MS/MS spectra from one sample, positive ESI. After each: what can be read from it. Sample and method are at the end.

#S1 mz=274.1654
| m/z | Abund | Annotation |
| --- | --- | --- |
| 51.937 | 5 |  |
| 70.065 | 17 |  |
| 85.065 | 9 | C5H9O+ |
| 93.071 | 8 | C7H9+ |
| 97.065 | 9 | C6H9O+ |
| 101.060 | 14 | C5H9O2+ |
| 105.070 | 20 | C8H9+ |
| 111.044 | 29 | C6H7O2+ |
| 111.081 | 47 | C7H11O+ |
| 112.084 | 8 |  |
| 113.060 | 19 | C6H9O2+ |
| 114.064 | 7 |  |
| 115.087 | 22 |  |
| 120.081 | 15 |  |
| 123.080 | 9 | C8H11O+ |
| 125.096 | 17 | C8H13O+ |
| 131.050 | 36 | C9H7O+ |
| 131.071 | 8 | C6H11O3+ |
| 135.081 | 11 | C9H11O+ |
| 139.076 | 14 | C8H11O2+ |
| 153.091 | 38 | C9H13O2+ |
| 163.112 | 9 | C11H15O+ |
| 171.102 | 100 | C9H15O3+ |
| 174.091 | 9 | C11H12NO+ |
| 177.128 | 10 | C12H17O+ |
| 179.138 | 8 |  |
| 181.086 | 17 | C10H13O3+ |
| 194.127 | 10 |  |
| 195.139 | 10 | C12H19O2+ |
| 199.096 | 18 | C10H15O4+ |
| 232.185 | 8 |  |
| 241.108 | 18 |  |
| 250.183 | 8 |  |
Likely formula C13H20O5 ([M+NH4]+, ion C13H24NO5+). Estimated probability 0.90. tR 180 s.

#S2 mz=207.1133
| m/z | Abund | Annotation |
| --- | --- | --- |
| 70.065 | 22 | C4H8N+ |
| 82.065 | 4 | C5H8N+ |
| 84.081 | 8 | C5H10N+ |
| 86.096 | 3 | C5H12N+ |
| 94.065 | 3 | C6H8N+ |
| 96.080 | 3 | C6H10N+ |
| 106.065 | 3 | C7H8N+ |
| 110.060 | 24 | C6H8NO+ |
| 111.092 | 3 | C6H11N2+ |
| 120.081 | 4 | C8H10N+ |
| 123.092 | 6 | C7H11N2+ |
| 124.076 | 3 | C7H10NO+ |
| 136.076 | 4 | C8H10NO+ |
| 138.055 | 7 | C7H8NO2+ |
| 147.092 | 3 | C9H11N2+ |
| 148.076 | 12 | C9H10NO+ |
| 149.107 | 3 |  |
| 151.123 | 3 | C9H15N2+ |
| 161.070 | 3 | C9H9N2O+ |
| 161.107 | 6 | C10H13N2+ |
| 162.091 | 9 | C10H12NO+ |
| 162.128 | 5 |  |
| 163.086 | 7 | C9H11N2O+ |
| 163.123 | 5 | C10H15N2+ |
| 165.102 | 12 | C9H13N2O+ |
| 175.087 | 4 | C10H11N2O+ |
| 176.107 | 6 |  |
| 178.122 | 5 |  |
| 179.118 | 16 | C10H15N2O+ |
| 188.106 | 4 |  |
| 189.102 | 19 | C11H13N2O+ |
| 189.139 | 11 |  |
| 190.086 | 12 | C11H12NO2+ |
| 190.123 | 63 |  |
| 191.126 | 4 |  |
| 207.113 | 100 | C11H15N2O2+ precursor |
Ion formula C11H15N2O2+; adduct and structure open. Estimated probability 1.00. tR 129 s.

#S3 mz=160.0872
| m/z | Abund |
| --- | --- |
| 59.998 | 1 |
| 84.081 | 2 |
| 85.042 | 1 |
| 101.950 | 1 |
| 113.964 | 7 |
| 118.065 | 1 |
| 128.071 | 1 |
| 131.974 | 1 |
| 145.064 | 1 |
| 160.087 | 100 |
Likely inorganic or metal-containing ion. This scan alone may not settle the call. Estimated probability 0.78. tR 140 s.

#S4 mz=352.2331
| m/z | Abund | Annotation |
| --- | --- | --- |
| 55.055 | 11 | C4H7+ |
| 57.034 | 7 | C3H5O+ |
| 59.050 | 11 | C3H7O+ |
| 68.050 | 6 |  |
| 69.070 | 9 | C5H9+ |
| 70.065 | 100 |  |
| 71.049 | 7 | C4H7O+ |
| 72.081 | 12 |  |
| 81.070 | 11 | C6H9+ |
| 84.081 | 7 |  |
| 85.029 | 7 | C4H5O2+ |
| 85.065 | 6 | C5H9O+ |
| 86.060 | 11 |  |
| 86.092 | 7 |  |
| 86.097 | 48 |  |
| 93.070 | 7 | C7H9+ |
| 95.049 | 6 | C6H7O+ |
| 95.086 | 16 | C7H11+ |
| 97.065 | 51 | C6H9O+ |
| 99.044 | 24 | C5H7O2+ |
| 101.060 | 35 | C5H9O2+ |
| 109.065 | 12 | C7H9O+ |
| 111.044 | 7 | C6H7O2+ |
| 111.081 | 11 | C7H11O+ |
| 113.060 | 23 | C6H9O2+ |
| 115.076 | 11 | C6H11O2+ |
| 123.081 | 26 | C8H11O+ |
| 125.059 | 6 | C7H9O2+ |
| 131.071 | 31 | C6H11O3+ |
| 141.092 | 7 | C8H13O2+ |
| 143.082 | 10 |  |
| 143.118 | 22 |  |
| 171.077 | 26 |  |
| 171.113 | 7 |  |
| 183.150 | 78 |  |
| 211.144 | 18 |  |
Ion formula probably C16H34NO7+. Estimated probability 0.72. tR 180 s.

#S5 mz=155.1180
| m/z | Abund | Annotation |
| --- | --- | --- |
| 55.055 | 11 | C4H7+ |
| 63.999 | 6 |  |
| 67.055 | 17 | C5H7+ |
| 69.070 | 9 | C5H9+ |
| 70.065 | 23 | C4H8N+ |
| 72.081 | 14 | C4H10N+ |
| 78.026 | 5 |  |
| 81.070 | 11 | C6H9+ |
| 83.049 | 21 | C5H7O+ |
| 95.086 | 53 | C7H11+ |
| 97.065 | 25 | C6H9O+ |
| 98.060 | 54 | C5H8NO+ |
| 98.984 | 88 |  |
| 99.056 | 11 | C4H7N2O+ |
| 109.065 | 12 | C7H9O+ |
| 109.102 | 36 |  |
| 112.076 | 22 | C6H10NO+ |
| 127.016 | 9 |  |
| 128.827 | 7 |  |
| 137.097 | 17 |  |
| 155.116 | 100 |  |
Ion formula C8H15N2O+; adduct and structure open. Estimated probability 1.00. tR 185 s.

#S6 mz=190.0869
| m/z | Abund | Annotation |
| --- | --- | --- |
| 84.045 | 6 | C4H6NO+ |
| 86.060 | 3 |  |
| 106.074 | 3 |  |
| 107.049 | 100 | C7H7O+ |
| 108.053 | 3 |  |
| 111.080 | 3 |  |
| 112.084 | 4 |  |
| 120.081 | 4 | C8H10N+ |
| 123.092 | 3 |  |
| 124.040 | 2 |  |
| 126.100 | 3 |  |
| 127.076 | 3 |  |
| 129.091 | 4 |  |
| 144.081 | 2 |  |
| 145.076 | 3 |  |
| 148.076 | 3 |  |
| 149.071 | 2 |  |
| 154.095 | 3 |  |
| 155.070 | 3 |  |
| 172.076 | 4 | C11H10NO+ |
| 172.089 | 3 |  |
| 172.113 | 2 |  |
| 190.086 | 8 | C11H12NO2+ precursor |
Ion formula probably C11H12NO2+. Estimated probability 0.80. tR 138 s.

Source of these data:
Organism: Homo sapiens
Acquired on: Q Exactive
Study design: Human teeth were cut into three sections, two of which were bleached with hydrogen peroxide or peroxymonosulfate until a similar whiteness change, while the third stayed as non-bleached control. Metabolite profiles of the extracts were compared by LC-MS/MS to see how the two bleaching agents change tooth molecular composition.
Treatment: hydrogen peroxide bleaching
Material: tooth crown (enamel and dentin)
Method: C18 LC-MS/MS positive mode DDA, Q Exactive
Title: phase 3 300 human teeth samples
Tags: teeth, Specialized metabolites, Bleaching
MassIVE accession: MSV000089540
